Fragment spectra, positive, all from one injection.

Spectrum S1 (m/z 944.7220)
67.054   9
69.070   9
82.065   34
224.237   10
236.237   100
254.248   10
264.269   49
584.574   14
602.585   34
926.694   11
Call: Low-mass fragments fit 82.065 C5H8N+, 69.070 C5H9+, 67.054 C5H7+. tR 8.9 min.

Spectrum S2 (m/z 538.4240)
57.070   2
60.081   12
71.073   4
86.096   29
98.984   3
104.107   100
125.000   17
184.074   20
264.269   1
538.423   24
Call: Formula candidates: C35H56NO3+ 0.21; C32H60NO3S+ 0.10. Low-mass fragments fit 104.107 C5H14NO+, 86.096 C5H12N+, 60.081 C3H10N+. Commonly read as 104.107 (choline), though other structures fit. tR 9.0 min.

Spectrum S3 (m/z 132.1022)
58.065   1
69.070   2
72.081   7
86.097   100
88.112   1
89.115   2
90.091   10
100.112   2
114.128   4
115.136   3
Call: Neutral losses: C2H2O to 90.091, CH2O2 to 86.097. Low-mass fragments fit 90.091 C4H12NO+, 86.097 C5H12N+, 72.081 C4H10N+. Commonly read as 86.097 (leucine or isoleucine immonium), though other structures fit. tR 8.9 min.

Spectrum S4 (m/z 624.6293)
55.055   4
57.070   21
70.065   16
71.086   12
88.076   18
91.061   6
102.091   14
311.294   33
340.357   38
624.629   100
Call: Low-mass fragments fit 102.091 C5H12NO+, 88.076 C4H10NO+, 71.086 C5H11+, 70.065 C4H8N+, 57.070 C4H9+, 55.055 C4H7+. Commonly read as 70.065 (proline immonium), though other structures fit. tR 9.0 min.

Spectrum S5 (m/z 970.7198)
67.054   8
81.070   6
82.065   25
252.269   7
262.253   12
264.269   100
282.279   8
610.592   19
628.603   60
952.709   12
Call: Neutral losses: H2O to 952.709. Low-mass fragments fit 82.065 C5H8N+, 81.070 C6H9+, 67.054 C5H7+. tR 9.0 min.

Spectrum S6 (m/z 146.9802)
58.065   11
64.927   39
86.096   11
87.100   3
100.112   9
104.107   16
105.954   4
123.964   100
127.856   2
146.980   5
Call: Reads as inorganic or metal-containing ion. This scan alone may not settle the call. tR 8.9 min.

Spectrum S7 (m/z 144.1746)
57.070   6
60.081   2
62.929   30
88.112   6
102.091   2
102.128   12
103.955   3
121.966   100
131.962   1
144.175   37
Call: Ion formula probably C9H22N+. Much of the strong signal is not assigned to this ion. tR 8.8 min.

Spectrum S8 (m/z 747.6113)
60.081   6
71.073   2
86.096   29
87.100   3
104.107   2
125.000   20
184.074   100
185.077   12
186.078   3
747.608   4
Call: Low-mass fragments fit 86.096 C5H12N+, 60.081 C3H10N+. tR 9.0 min.

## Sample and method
Organism: Homo sapiens
Instrument: Q Exactive
Run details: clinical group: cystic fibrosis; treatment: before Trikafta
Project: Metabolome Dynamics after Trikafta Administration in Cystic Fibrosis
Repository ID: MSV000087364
